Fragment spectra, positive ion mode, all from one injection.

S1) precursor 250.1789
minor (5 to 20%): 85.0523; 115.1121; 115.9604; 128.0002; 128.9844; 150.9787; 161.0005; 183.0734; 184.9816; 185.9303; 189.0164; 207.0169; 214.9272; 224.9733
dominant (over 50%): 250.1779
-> Tentative composition C13H25NNaO2+. Another ion of the same compound would help confirm this. Eluted at 389 s.

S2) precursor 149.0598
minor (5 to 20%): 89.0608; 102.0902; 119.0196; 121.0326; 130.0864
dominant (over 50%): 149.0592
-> Tentative composition C9H9O2+. Eluted at 468 s.

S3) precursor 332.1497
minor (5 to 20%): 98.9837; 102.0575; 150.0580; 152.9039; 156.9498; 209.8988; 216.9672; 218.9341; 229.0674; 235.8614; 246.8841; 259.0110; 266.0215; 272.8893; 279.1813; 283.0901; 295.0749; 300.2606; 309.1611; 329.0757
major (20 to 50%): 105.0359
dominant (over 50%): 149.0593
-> Tentative composition C18H22NO5+. Much of the strong signal is not assigned to this ion. Eluted at 469 s.

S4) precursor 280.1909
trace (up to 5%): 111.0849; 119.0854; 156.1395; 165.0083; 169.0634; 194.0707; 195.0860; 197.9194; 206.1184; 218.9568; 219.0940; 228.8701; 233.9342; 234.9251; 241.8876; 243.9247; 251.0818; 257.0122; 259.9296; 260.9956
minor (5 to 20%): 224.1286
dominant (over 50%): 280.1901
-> Ion C16H26NO3+, likely [M+H]+ of C16H25NO3; structure open. Eluted at 501 s.

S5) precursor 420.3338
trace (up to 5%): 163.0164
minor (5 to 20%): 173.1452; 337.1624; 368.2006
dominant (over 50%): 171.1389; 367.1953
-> Tentative composition C22H46NO6+. This scan alone may not settle the call. Eluted at 637 s.

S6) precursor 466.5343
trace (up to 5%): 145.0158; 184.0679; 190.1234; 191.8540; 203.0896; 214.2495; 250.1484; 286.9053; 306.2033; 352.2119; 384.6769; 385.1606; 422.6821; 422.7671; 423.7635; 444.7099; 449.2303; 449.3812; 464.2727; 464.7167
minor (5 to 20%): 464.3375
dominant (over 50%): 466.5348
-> Tentative composition C32H68N+. Eluted at 669 s.

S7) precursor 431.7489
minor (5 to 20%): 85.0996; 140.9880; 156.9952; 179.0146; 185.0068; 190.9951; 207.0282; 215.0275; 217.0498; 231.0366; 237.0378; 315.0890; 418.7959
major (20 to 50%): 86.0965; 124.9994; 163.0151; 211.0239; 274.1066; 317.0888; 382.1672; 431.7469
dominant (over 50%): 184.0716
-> No confident match or formula. Eluted at 670 s.

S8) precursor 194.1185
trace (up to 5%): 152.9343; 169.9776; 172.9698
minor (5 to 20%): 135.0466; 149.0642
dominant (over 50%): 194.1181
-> The ion is C11H16NO2+. This scan alone may not settle the call. Eluted at 689 s.

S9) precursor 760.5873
minor (5 to 20%): 124.9991 [C2H6O4P+]; 185.0782; 625.5167; 756.5462; 757.5551; 758.5640; 760.5848 [C42H83NO8P+ (precursor)]
dominant (over 50%): 184.0730 [C5H15NO4P+]
-> Ion C42H83NO8P+, likely [M+H]+ of C42H82NO8P; structure open. Estimated probability 0.92. Eluted at 707 s.

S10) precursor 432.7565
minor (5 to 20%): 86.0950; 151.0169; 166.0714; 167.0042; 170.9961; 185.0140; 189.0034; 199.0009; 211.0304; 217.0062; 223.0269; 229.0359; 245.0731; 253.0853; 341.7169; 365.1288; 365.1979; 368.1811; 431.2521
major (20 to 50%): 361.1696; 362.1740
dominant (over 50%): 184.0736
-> Unknown. Eluted at 723 s.

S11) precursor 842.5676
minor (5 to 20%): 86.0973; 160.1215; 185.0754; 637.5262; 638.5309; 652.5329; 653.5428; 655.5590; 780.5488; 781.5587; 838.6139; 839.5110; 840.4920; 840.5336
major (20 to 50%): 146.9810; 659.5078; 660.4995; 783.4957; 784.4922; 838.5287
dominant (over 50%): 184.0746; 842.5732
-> Tentative composition C49H81NO8P+. Eluted at 742 s.

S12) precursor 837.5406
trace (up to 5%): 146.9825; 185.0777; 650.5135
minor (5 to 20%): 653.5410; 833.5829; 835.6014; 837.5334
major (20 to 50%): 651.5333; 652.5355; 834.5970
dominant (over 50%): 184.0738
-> Likely the lipid PS 40:6 (C46H78NO10P, [M+H]+). The selected precursor is its M+1 isotope peak. Estimated probability 0.78. Eluted at 749 s.

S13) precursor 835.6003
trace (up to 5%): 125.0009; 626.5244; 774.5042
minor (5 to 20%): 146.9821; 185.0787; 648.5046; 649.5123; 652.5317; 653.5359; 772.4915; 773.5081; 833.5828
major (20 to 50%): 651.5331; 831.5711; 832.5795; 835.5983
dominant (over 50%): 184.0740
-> Likely the lipid PC 40:6 (C48H84NO8P, [M+H]+). The selected precursor is its M+1 isotope peak. Estimated probability 0.84. Eluted at 760 s.

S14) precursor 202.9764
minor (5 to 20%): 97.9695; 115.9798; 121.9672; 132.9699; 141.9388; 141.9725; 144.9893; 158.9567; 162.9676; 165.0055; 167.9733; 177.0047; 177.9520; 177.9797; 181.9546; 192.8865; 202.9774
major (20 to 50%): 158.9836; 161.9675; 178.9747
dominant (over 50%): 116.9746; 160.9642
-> Formula candidates: C5H3N2O5S+, score 0.08. Eluted at 827 s.

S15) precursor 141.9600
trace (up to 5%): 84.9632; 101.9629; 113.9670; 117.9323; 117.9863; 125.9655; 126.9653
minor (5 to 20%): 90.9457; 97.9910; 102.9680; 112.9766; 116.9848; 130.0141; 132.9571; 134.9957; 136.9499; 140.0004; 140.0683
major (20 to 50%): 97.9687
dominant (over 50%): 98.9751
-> Likely inorganic or metal-containing ion. This scan alone may not settle the call. Estimated probability 0.76. Eluted at 901 s.

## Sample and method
Acquired on: maXis
Run type: blank
Dataset: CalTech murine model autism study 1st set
